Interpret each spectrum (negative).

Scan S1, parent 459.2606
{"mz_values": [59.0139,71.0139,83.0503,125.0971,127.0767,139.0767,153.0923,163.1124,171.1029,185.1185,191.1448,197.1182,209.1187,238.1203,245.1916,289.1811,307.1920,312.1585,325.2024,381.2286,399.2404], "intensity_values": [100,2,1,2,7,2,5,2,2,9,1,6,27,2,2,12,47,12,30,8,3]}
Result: Formula candidates: C23H39O9- (score 0.86, explains 94%); C24H35N4O5- (score 0.13, explains 100%). If C23H39O9-: peaks explained: 381.2286 C21H33O6-, 325.2024 C18H29O5-, 307.1920 C18H27O4-, 209.1187 C12H17O3-, 197.1182 C11H17O3-, 185.1185 C10H17O3-, 153.0923 C9H13O2-, 127.0767 C7H11O2-, 59.0139 C2H3O2-. Collision energy 27.5.

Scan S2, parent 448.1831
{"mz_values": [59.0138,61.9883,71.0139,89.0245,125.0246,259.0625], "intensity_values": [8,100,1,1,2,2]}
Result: Formula candidates: C19H30NO11- (score 0.82, explains 93%). By mass alone: 59.0138 C2H3O2-. Collision energy 27.5.

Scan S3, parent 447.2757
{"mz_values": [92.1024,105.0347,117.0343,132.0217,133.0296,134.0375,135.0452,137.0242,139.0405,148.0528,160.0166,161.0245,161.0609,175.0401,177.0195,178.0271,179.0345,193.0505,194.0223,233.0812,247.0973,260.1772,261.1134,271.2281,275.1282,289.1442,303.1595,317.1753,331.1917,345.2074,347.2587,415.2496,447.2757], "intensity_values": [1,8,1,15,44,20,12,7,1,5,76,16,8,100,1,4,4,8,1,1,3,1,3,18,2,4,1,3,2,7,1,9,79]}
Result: Likely 16-feruloyloxypalmitic acid, COc1cc(C=CC(=O)OCCCCCCCCCCCCCCCC(=O)O)ccc1O or a close isomer (C26H40O6, [M-H]-). Likely class: Cinnamic acids and derivatives. Confidence 0.72. Collision energy 27.5.
Ranked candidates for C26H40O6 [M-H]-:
  16-feruloyloxypalmitic acid, COc1cc(C=CC(=O)OCCCCCCCCCCCCCCCC(=O)O)ccc1O 0.72
  other 0.28
Peak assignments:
  m/z 447.2757 C26H39O6- precursor
  m/z 415.2496 C25H35O5-
  m/z 345.2074 C21H29O4-
  m/z 271.2281 C16H31O3-
  m/z 193.0505 C10H9O4-
  m/z 179.0345 C9H7O4-
  m/z 175.0401 C10H7O3-
  m/z 161.0609 C10H9O2-
  m/z 161.0245 C9H5O3-
  m/z 137.0242 C7H5O3-
  m/z 135.0452 C8H7O2-
  m/z 134.0375 C8H6O2-•
  m/z 133.0296 C8H5O2-
  m/z 105.0347 C7H5O-

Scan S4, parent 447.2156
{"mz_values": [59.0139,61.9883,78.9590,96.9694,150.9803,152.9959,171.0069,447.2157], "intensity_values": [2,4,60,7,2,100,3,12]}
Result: Likely the lipid LPA 18:3;O (C21H37O8P, [M-H]-). Confidence 0.80. Collision energy 27.5.
Peak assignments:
  m/z 447.2157 C21H36O8P- precursor
  m/z 152.9959 C3H6O5P-
  m/z 96.9694 H2O4P-
  m/z 78.9590 O3P-

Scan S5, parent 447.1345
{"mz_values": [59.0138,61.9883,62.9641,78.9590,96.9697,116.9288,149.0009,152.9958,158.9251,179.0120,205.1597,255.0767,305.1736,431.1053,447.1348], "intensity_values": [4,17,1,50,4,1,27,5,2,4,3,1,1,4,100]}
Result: Best ion formula, uncertain: C19H29O8P2-. Confidence 0.57. Collision energy 27.5.
Peak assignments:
  m/z 447.1348 C19H29O8P2- precursor
  m/z 205.1597 C14H21O-
  m/z 179.0120 C5H8O5P-
  m/z 152.9958 C3H6O5P-
  m/z 149.0009 C4H6O4P-
  m/z 96.9697 H2O4P-
  m/z 78.9590 O3P-
  m/z 59.0138 C2H3O2-

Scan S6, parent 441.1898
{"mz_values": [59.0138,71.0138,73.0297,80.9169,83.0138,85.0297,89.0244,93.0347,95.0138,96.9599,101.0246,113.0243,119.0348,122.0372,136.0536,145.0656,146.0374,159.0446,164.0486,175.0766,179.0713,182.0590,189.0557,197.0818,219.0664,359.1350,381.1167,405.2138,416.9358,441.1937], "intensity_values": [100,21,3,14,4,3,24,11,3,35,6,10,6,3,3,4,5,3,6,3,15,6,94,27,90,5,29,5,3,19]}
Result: Formula candidates: C18H34O10P- (score 0.77, explains 80%). If C18H34O10P-: main product ions: 219.0664 C12H11O4-, 197.0818 C10H13O4-, 189.0557 C11H9O3-, 179.0713 C10H11O3-, 145.0656 C10H9O-, 119.0348 C4H7O4-, 113.0243 C5H5O3-, 101.0246 C4H5O3-, 93.0347 C6H5O-, 89.0244 C3H5O3-, 83.0138 C4H3O2-, 71.0138 C3H3O2-, 59.0138 C2H3O2-. Collision energy 27.5.

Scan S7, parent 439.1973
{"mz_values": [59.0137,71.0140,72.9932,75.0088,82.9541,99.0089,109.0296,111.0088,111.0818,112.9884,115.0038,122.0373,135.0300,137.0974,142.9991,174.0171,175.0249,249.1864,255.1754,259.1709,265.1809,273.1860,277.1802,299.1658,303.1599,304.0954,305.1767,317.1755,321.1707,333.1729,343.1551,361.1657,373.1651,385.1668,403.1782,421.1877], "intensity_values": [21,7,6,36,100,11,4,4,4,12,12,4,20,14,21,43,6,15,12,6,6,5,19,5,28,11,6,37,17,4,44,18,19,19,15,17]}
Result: Best ion formula, uncertain: C22H31O9-. Confidence 0.84. Collision energy 27.5.
Peak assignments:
  m/z 421.1877 C22H29O8-
  m/z 403.1782 C22H27O7-
  m/z 385.1668 C22H25O6-
  m/z 373.1651 C21H25O6-
  m/z 361.1657 C20H25O6-
  m/z 343.1551 C20H23O5-
  m/z 321.1707 C18H25O5-
  m/z 317.1755 C19H25O4-
  m/z 305.1767 C18H25O4-
  m/z 304.0954 C16H16O6-•
  m/z 303.1599 C18H23O4-
  m/z 299.1658 C19H23O3-
  m/z 277.1802 C17H25O3-
  m/z 273.1860 C18H25O2-
  m/z 265.1809 C16H25O3-
  m/z 259.1709 C17H23O2-
  m/z 255.1754 C18H23O-
  m/z 249.1864 C16H25O2-
  m/z 175.0249 C6H7O6-
  m/z 174.0171 C6H6O6-•
  m/z 142.9991 C5H3O5-
  m/z 137.0974 C9H13O-
  m/z 135.0300 C4H7O5-
  m/z 115.0038 C4H3O4-
  m/z 112.9884 C4HO4-
  m/z 99.0089 C4H3O3-
  m/z 75.0088 C2H3O3-
  m/z 72.9932 C2HO3-
  m/z 71.0140 C3H3O2-
  m/z 59.0137 C2H3O2-

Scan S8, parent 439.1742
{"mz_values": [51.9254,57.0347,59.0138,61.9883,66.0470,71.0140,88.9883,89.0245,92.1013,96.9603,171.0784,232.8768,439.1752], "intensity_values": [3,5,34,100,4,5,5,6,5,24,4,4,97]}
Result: By mass alone: 89.0245 C3H5O3-, 71.0140 C3H3O2-, 59.0138 C2H3O2-, 57.0347 C3H5O-. Collision energy 27.5.

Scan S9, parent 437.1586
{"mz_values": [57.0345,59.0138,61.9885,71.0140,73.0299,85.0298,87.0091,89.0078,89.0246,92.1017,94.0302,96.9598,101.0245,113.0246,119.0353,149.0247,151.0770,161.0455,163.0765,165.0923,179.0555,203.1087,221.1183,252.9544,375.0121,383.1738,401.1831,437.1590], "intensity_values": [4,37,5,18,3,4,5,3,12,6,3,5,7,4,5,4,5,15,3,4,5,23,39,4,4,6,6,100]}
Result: Best ion formula, uncertain: C19H30ClO9-. Confidence 0.77. Collision energy 27.5.
Peak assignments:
  m/z 437.1590 C19H30ClO9- precursor
  m/z 401.1831 C19H29O9-
  m/z 221.1183 C13H17O3-
  m/z 203.1087 C13H15O2-
  m/z 179.0555 C6H11O6-
  m/z 165.0923 C10H13O2-
  m/z 163.0765 C10H11O2-
  m/z 161.0455 C6H9O5-
  m/z 151.0770 C9H11O2-
  m/z 149.0247 C8H5O3-
  m/z 119.0353 C4H7O4-
  m/z 113.0246 C5H5O3-
  m/z 101.0245 C4H5O3-
  m/z 89.0246 C3H5O3-
  m/z 87.0091 C3H3O3-
  m/z 85.0298 C4H5O2-
  m/z 73.0299 C3H5O2-
  m/z 71.0140 C3H3O2-
  m/z 59.0138 C2H3O2-
  m/z 57.0345 C3H5O-

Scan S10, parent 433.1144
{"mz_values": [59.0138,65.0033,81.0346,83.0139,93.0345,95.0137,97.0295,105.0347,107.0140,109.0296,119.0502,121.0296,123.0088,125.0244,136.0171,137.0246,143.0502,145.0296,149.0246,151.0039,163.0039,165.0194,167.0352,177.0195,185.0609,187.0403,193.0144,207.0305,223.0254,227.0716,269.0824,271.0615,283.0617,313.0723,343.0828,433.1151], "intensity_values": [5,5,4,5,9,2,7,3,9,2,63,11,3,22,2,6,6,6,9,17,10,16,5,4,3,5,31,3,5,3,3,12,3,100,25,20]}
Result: Likely 8-C-Glucosylnaringenin, O=C1CC(c2ccc(O)cc2)Oc2c1c(O)cc(O)c2C1OC(CO)C(O)C(O)C1O or a close isomer (C21H22O10, [M-H]-). Likely class: Flavonoids. Confidence 0.85. Collision energy 27.5.
Ranked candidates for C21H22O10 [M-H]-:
  Hemiphloin, O=C1CC(c2ccc(O)cc2)Oc2cc(O)c(C3OC(CO)C(O)C(O)C3O)c(O)c21 0.17
  8-C-Glucosylnaringenin, O=C1CC(c2ccc(O)cc2)Oc2c1c(O)cc(O)c2C1OC(CO)C(O)C(O)C1O 0.13
  other 0.70
Peak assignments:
  m/z 433.1151 C21H21O10- precursor
  m/z 343.0828 C18H15O7-
  m/z 313.0723 C17H13O6-
  m/z 271.0615 C15H11O5-
  m/z 223.0254 C10H7O6-
  m/z 193.0144 C9H5O5-
  m/z 187.0403 C11H7O3-
  m/z 167.0352 C8H7O4-
  m/z 165.0194 C8H5O4-
  m/z 149.0246 C8H5O3-
  m/z 145.0296 C9H5O2-
  m/z 143.0502 C10H7O-
  m/z 137.0246 C7H5O3-
  m/z 125.0244 C6H5O3-
  m/z 121.0296 C7H5O2-
  m/z 119.0502 C8H7O-
  m/z 97.0295 C5H5O2-
  m/z 93.0345 C6H5O-
  m/z 83.0139 C4H3O2-
  m/z 65.0033 C4HO-
  m/z 59.0138 C2H3O2-

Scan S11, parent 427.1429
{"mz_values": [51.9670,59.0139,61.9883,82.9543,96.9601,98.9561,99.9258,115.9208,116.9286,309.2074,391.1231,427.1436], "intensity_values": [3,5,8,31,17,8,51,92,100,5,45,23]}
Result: Neutral losses: 2 H2O to 391.1231. By mass alone: 59.0139 C2H3O2-. Collision energy 27.5.

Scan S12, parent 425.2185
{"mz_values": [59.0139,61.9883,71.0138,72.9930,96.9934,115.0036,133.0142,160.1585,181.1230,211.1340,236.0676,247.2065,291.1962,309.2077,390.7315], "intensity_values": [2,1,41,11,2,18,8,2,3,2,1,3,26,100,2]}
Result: C22H33O8-; most likely C22H34O8 as [M-H]-. No structure assigned. Confidence 0.86. Collision energy 27.5.
Peak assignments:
  m/z 309.2077 C18H29O4-
  m/z 291.1962 C18H27O3-
  m/z 133.0142 C4H5O5-
  m/z 115.0036 C4H3O4-
  m/z 72.9930 C2HO3-
  m/z 71.0138 C3H3O2-

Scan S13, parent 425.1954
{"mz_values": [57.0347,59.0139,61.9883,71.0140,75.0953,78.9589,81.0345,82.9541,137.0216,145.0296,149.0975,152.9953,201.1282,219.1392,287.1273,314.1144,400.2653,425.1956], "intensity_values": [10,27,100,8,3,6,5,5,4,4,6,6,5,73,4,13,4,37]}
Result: By mass alone: 149.0975 C10H13O-, 71.0140 C3H3O2-, 59.0139 C2H3O2-, 57.0347 C3H5O-. Collision energy 27.5.

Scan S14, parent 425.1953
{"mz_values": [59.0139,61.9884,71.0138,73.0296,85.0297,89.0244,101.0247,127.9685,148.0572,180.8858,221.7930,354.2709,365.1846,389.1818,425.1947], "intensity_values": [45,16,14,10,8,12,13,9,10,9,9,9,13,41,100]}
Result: By mass alone: 101.0247 C4H5O3-, 89.0244 C3H5O3-, 85.0297 C4H5O2-, 73.0296 C3H5O2-, 71.0138 C3H3O2-, 59.0139 C2H3O2-. Often a marker: 89.0244 (lactate); isomers are possible. Collision energy 27.5.

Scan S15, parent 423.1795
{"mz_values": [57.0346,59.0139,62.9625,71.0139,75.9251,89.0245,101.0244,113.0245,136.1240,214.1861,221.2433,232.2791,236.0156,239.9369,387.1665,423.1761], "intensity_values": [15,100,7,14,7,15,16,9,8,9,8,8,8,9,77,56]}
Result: Formula candidates: C18H32O9P- (score 0.65, explains 67%). If right, neutral C18H33O9P, [M-H]-. If C18H32O9P-: peaks explained: 113.0245 C5H5O3-, 101.0244 C4H5O3-, 89.0245 C3H5O3-, 71.0139 C3H3O2-, 59.0139 C2H3O2-, 57.0346 C3H5O-. Collision energy 27.5.

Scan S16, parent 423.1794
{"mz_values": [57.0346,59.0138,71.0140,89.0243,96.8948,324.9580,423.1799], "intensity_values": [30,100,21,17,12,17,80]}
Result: Formula candidates: C18H32O9P- (score 0.70, explains 76%). If right, neutral C18H33O9P, [M-H]-. If C18H32O9P-: peaks explained: 89.0243 C3H5O3-, 71.0140 C3H3O2-, 59.0138 C2H3O2-, 57.0346 C3H5O-. Collision energy 27.5.

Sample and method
Study organism: Cycas revoluta
Mass spectrometer: Q Exactive
Project: Reference metabolome of Cycas revoluta, several tissues, redundant spectra removed
